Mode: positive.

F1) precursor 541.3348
strong (>30%): 279.167 [C10H23N4O5+] 458.225 541.337 [C30H45N4O5+ precursor]
medium (5-30%): 187.144 [C9H19N2O2+] 215.140 [C10H19N2O3+] 246.087 [C12H12N3O3+] 265.154 [C14H21N2O3+] 279.134 [C14H19N2O4+] 293.153 [C20H21O2+] 295.163 313.171 414.198 488.244 524.255
Result: Ion formula probably C30H45N4O5+. A better scan would help confirm this. RT = 205 s

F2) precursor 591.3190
strong (>30%): 204.088 [C8H14NO5+] 229.155 [C11H21N2O3+] 251.136 [C8H19N4O5+] 279.132 281.148 [C14H21N2O4+] 299.158 [C9H23N4O7+] 309.147 [C15H21N2O5+] 317.171 [C14H25N2O6+] 327.154 345.165 [C15H25N2O7+] 392.218 422.227
medium (5-30%): 173.129 [C8H17N2O2+] 201.122
Result: Ion C26H47N4O11+, likely [M+H]+ of C26H46N4O11; structure open. RT = 210 s

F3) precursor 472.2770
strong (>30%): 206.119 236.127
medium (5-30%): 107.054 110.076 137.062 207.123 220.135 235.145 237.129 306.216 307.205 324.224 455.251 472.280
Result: Ion formula probably C26H38N3O5+. RT = 211 s

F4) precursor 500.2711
strong (>30%): 206.119 [C12H16NO2+] 235.146 [C13H19N2O2+] 236.129 [C13H18NO3+]
medium (5-30%): 112.117 128.109 130.125 137.065 156.080 [C11H10N+] 207.121 237.133 257.092 [C14H13N2O3+] 277.191 [C16H25N2O2+] 307.202 [C17H27N2O3+] 425.243 [C25H33N2O4+ loss of C2H5NO2]
Result: Ion formula probably C27H38N3O6+. A better scan would help confirm this. RT = 212 s.
Ranked candidates for C27H37N3O6 [M+H]+: O=C(CO)NCCCCN(CCCNC(=O)CCc1ccc(O)cc1)C(=O)CCc1ccc(O)cc1 (in silico) (11%) | none of these (89%)

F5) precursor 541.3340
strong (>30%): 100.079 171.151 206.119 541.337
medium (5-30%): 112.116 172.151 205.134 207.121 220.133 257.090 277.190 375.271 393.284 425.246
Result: Ion C30H45N4O5+, likely [M+H]+ of C30H44N4O5; structure open. RT = 212 s

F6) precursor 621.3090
strong (>30%): 116.074 263.137 265.150 [C9H21N4O5+] 279.133 [C14H19N2O4+] 293.150 [C15H21N2O4+] 295.166 [C15H23N2O4+] 313.177 [C15H25N2O5+] 323.160 [C16H23N2O5+] 477.985 540.003 558.015
medium (5-30%): 218.098 [C16H12N+] 341.172 [C16H25N2O6+] 440.219 [C24H30N3O5+]
Result: Ion formula probably C30H45N4O10+. Another ion of the same compound would help confirm this. RT = 214 s

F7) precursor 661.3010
strong (>30%): 661.302 [C30H46N4NaO11+ precursor]
medium (5-30%): 453.206 455.225 497.236 499.253 [C24H36N4NaO6+] 541.260 [C25H42NaO11+] 581.257 617.277 [C28H42N4NaO10+ loss of C2H4O] 618.280
weak (<5%): 398.202 [C16H32NO10+] 489.200 498.239 625.282 643.284
Result: Ion formula probably C30H46N4NaO11+. RT = 215 s

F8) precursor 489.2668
strong (>30%): 120.084 145.062 [C5H9N2O3+] 199.144 [C10H19N2O2+] 227.138 [C11H19N2O3+]
medium (5-30%): 98.101 116.075 171.153 180.103 [C10H14NO2+] 185.167 200.149 208.107 231.135 [C10H19N2O4+] 263.138 [C14H19N2O3+] 289.118 [C15H17N2O4+]
Result: Ion formula probably C25H37N4O6+. RT = 216 s

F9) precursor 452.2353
strong (>30%): 100.079 146.083 [C9H10N2+•]
medium (5-30%): 86.103 120.086 129.081 143.122 146.059 147.043 147.088 147.118 [C11H15+] 156.070 169.138 213.155 259.163
Result: Ion formula probably C22H34N3O7+. A better scan would help confirm this. RT = 217 s

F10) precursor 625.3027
strong (>30%): 222.097 [C8H16NO6+] 263.137 335.180 622.025 623.028
medium (5-30%): 116.073 120.083 187.144 [C9H19N2O2+] 215.141 [C10H19N2O3+] 223.100 264.141 318.096 363.174 [C10H27N4O10+] 539.998
Result: Ion formula probably C29H45N4O11+. A better scan would help confirm this. RT = 222 s

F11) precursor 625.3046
strong (>30%): 222.096 263.139 [C14H19N2O3+] 281.146 [C9H21N4O6+] 299.160 [C14H23N2O5+] 317.171 [C14H25N2O6+] 622.025 623.034
medium (5-30%): 120.084 204.087 [C8H14NO5+] 251.138 [C13H19N2O3+] 279.134 [C14H19N2O4+] 309.144 [C15H21N2O5+] 318.096 327.154 [C15H23N2O6+]
Result: Ion C29H45N4O11+, likely [M+H]+ of C29H44N4O11; structure open. RT = 224 s

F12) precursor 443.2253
strong (>30%): 114.105 225.091 [C15H13O2+] 267.101 [C17H15O3+]
medium (5-30%): 107.053 120.047 131.134 147.046 226.095 253.087 [C16H13O3+] 260.127 [C15H18NO3+] 261.128 [C19H17O+] 285.109 [C15H15N3O3+•] 384.183 [C22H26NO5+ loss of CH5N3] 443.225 [C23H31N4O5+ precursor]
Result: Ion C23H31N4O5+, likely [M+H]+ of C23H30N4O5; structure open. RT = 228 s

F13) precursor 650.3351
strong (>30%): 247.128 [C10H19N2O5+] 263.139 [C14H19N2O3+] 360.213 [C16H30N3O6+] 388.206
medium (5-30%): 100.079 116.075 213.160 [C11H21N2O2+] 248.132 250.128 [C10H20NO6+] 274.139 [C11H20N3O5+] 316.183 342.200 [C11H28N5O7+] 370.197 [C17H28N3O6+] 535.273 [C26H39N4O8+]
Result: Ion C31H48N5O10+, likely [M+H]+ of C31H47N5O10; structure open. Likely class: Carboxylic acids and derivatives. RT = 228 s

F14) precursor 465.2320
strong (>30%): 465.234 [C22H33N4O7+ precursor]
medium (5-30%): 84.048 120.083 130.068 156.078 180.102 [C10H14NO2+] 187.146 236.062 239.077 [C9H11N4O4+] 254.072 272.083 [C19H12O2+•] 359.129 361.141 [C18H21N2O6+] 379.157
Result: Ion formula probably C22H33N4O7+. The call may need more than this one scan. RT = 235 s

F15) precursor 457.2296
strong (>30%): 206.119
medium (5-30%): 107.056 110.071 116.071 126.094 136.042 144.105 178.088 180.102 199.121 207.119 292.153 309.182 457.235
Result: By mass alone: 116.071 C5H10NO2+. RT = 238 s

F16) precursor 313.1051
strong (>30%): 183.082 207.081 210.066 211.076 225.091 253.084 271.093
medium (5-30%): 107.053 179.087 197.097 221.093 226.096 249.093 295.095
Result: Ion C18H17O5+, likely [M+H]+ of C18H16O5; structure open. RT = 242 s

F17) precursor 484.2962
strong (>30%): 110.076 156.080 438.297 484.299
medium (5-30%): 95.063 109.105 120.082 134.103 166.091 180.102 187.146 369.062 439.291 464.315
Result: Mass differences fit CH2O2 to 438.297. By mass alone: 120.082 C8H10N+. RT = 242 s

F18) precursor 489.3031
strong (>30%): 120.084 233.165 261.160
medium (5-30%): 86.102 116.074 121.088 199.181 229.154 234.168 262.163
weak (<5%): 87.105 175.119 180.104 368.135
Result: The ion is C26H41N4O5+. RT = 246 s

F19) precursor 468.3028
strong (>30%): 110.075 156.080 [C11H10N+]
medium (5-30%): 109.102 [C8H13+] 111.080 131.089 157.084 161.098 186.134 199.151 313.152 468.307 [C24H42N3O6+ precursor]
weak (<5%): 107.087 166.088 169.104
Result: Ion C24H42N3O6+, likely [M+H]+ of C24H41N3O6; structure open. A better scan would help confirm this. RT = 249 s

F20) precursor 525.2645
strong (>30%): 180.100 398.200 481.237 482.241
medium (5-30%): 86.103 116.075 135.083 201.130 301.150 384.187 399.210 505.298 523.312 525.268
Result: The ion is C26H38N4NaO6+. Another ion of the same compound would help confirm this. RT = 250 s

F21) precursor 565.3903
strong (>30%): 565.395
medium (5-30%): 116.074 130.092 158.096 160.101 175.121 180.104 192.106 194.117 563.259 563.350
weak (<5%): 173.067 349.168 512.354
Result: The ion is C30H53N4O6+. A better scan would help confirm this. RT = 252 s

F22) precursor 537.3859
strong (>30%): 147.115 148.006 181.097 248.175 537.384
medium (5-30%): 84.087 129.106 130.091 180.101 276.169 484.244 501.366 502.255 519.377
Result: Ion C30H53N2O6+, likely [M+H]+ of C30H52N2O6; structure open. Some main peaks are unassigned, so the spectrum may be mixed. RT = 254 s

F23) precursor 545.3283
strong (>30%): 176.108 [C11H14NO+] 289.190 [C17H25N2O2+]
medium (5-30%): 116.075 177.111 178.090 178.122 290.192 317.184
weak (<5%): 120.086 158.096 180.106 229.157 [C11H21N2O3+] 291.170 [C16H23N2O3+] 543.327
Result: Ion C29H45N4O6+, likely [M+H]+ of C29H44N4O6; structure open. RT = 256 s

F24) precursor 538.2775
strong (>30%): 148.007 [C4H6NO3S+]
medium (5-30%): 116.074 120.085 [C5H14NS+] 180.104 201.082 201.121 237.169 [C11H25O5+] 281.143 [C12H25O5S+] 305.051 413.266 [C24H38NaO4+] 484.222 502.258 520.264 535.322
Result: Likely Taurocholic acid, CC(CCC(=O)NCCS(=O)(=O)O)C1CCC2C3C(O)CC4CC(O)CCC4(C)C3CC(O)C12C or a close isomer (C26H45NO7S, [M+Na]+). Likely class: Steroids and steroid derivatives. RT = 260 s.
Ranked candidates for C26H45NO7S [M+Na]+: taurohyocholic acid, CC(CCC(=O)NCCS(=O)(=O)O)C1CCC2C3C(O)C(O)C4CC(O)CCC4(C)C3CCC12C (8%) | Taurocholic acid, CC(CCC(=O)NCCS(=O)(=O)O)C1CCC2C3C(O)CC4CC(O)CCC4(C)C3CC(O)C12C (5%) | CC(CCC(=O)NCCS(=O)(=O)O)C1CCC2C3(O)CCC4CC(O)CCC4(C)C3CC(O)C12C (4%) | none of these (83%)

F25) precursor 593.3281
strong (>30%): 343.163 344.171 [C14H24N4O6+•] 468.246 593.331 [C33H45N4O6+ precursor]
medium (5-30%): 345.174 469.253 470.258 591.316
weak (<5%): 271.144 285.158 325.153 346.177 466.231 [C26H32N3O5+] 467.237
Result: Ion C33H45N4O6+, likely [M+H]+ of C33H44N4O6; structure open. Likely class: Tetrapyrroles and derivatives. RT = 266 s.
Ranked candidates for C33H44N4O6 [M+H]+: CCC1=C(C)C(=O)NC1CC1=NC(=Cc2[nH]c(CC3NC(=O)C(CC)C3C)c(C)c2CCC(=O)O)C(CCC(=O)O)=C1C (in silico) (12%) | CCC=C(C)C(Cc1[nH]c(C=C2N=C(CC3NC(=O)C(C)=C3CC)C(C)=C2CCC(=O)O)c(CCC(=O)O)c1C)NC=O (4%) | none of these (84%)

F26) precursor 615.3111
strong (>30%): 365.147 366.151 490.231 [C26H33N3NaO5+] 491.232 492.243 [C32H32N2O3+•] 612.303 613.298 615.316 [C33H44N4NaO6+ precursor]
medium (5-30%): 190.086 [C11H12NO2+] 202.084 [C10H13NNaO2+] 210.075 313.150 325.151 367.160
Result: Tentatively Urobilinogen, CCC1=C(C)C(Cc2[nH]c(Cc3[nH]c(CC4NC(=O)C(C)=C4CC)c(C)c3CCC(=O)O)c(CCC(=O)O)c2C)NC1=O (C33H44N4O6, [M+Na]+). Likely class: Tetrapyrroles and derivatives. RT = 266 s.
Ranked candidates for C33H44N4O6 [M+Na]+: Urobilinogen, CCC1=C(C)C(Cc2[nH]c(Cc3[nH]c(CC4NC(=O)C(C)=C4CC)c(C)c3CCC(=O)O)c(CCC(=O)O)c2C)NC1=O (59%) | CCC1=C(C)C(Cc2[nH]c(Cc3[nH]c(CC4NC(=O)C(CC)=C4C)c(C)c3CCC(=O)O)c(CCC(=O)O)c2C)NC1=O (5%) | none of these (36%)

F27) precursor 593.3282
strong (>30%): 343.163 344.170 [C14H24N4O6+•] 345.177 470.262 [C26H36N3O5+]
medium (5-30%): 346.179 466.231 [C26H32N3O5+] 468.247 [C26H34N3O5+] 469.253 471.265 591.315 593.331 [C33H45N4O6+ precursor]
weak (<5%): 166.088 285.158 467.238
Result: Ion C33H45N4O6+, likely [M+H]+ of C33H44N4O6; structure open. Likely class: Tetrapyrroles and derivatives. RT = 268 s.
Ranked candidates for C33H44N4O6 [M+H]+: CCC1=C(C)C(=O)NC1CC1=NC(=Cc2[nH]c(CC3NC(=O)C(CC)C3C)c(C)c2CCC(=O)O)C(CCC(=O)O)=C1C (in silico) (12%) | CCC=C(C)C(Cc1[nH]c(C=C2N=C(CC3NC(=O)C(C)=C3CC)C(C)=C2CCC(=O)O)c(CCC(=O)O)c1C)NC=O (4%) | none of these (84%)

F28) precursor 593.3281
strong (>30%): 343.164 344.170 [C14H24N4O6+•] 345.177 [C14H25N4O6+] 470.262
medium (5-30%): 346.180 468.246 469.253 471.266 591.315 593.330 [C33H45N4O6+ precursor]
weak (<5%): 166.088 271.143 466.231 [C26H32N3O5+] 467.238
Result: Ion C33H45N4O6+, likely [M+H]+ of C33H44N4O6; structure open. Likely class: Tetrapyrroles and derivatives. RT = 270 s.
Ranked candidates for C33H44N4O6 [M+H]+: CCC1=C(C)C(=O)NC1CC1=NC(=Cc2[nH]c(CC3NC(=O)C(CC)C3C)c(C)c2CCC(=O)O)C(CCC(=O)O)=C1C (in silico) (12%) | CCC=C(C)C(Cc1[nH]c(C=C2N=C(CC3NC(=O)C(C)=C3CC)C(C)=C2CCC(=O)O)c(CCC(=O)O)c1C)NC=O (4%) | none of these (84%)

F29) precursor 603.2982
strong (>30%): 313.175 [C15H25N2O5+]
medium (5-30%): 116.072 120.085 180.102 [C10H14NO2+] 200.092 [C9H14NO4+] 227.102 [C10H15N2O4+] 228.086 [C10H14NO5+] 263.142 269.149 [C13H21N2O4+] 295.163 314.180 341.169 342.180 [C19H24N3O3+] 543.215
Result: Ion C30H43N4O9+, likely [M+H]+ of C30H42N4O9; structure open. A better scan would help confirm this. RT = 273 s

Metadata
Organism or sample type: Mus musculus
Mass spectrometer: maXis 4G
This injection: material: feces; extract: methanol-water (7:3); treatment: taurocholic acid gavage; time: time point 1
Project: Bile acids gavage experiment
Repository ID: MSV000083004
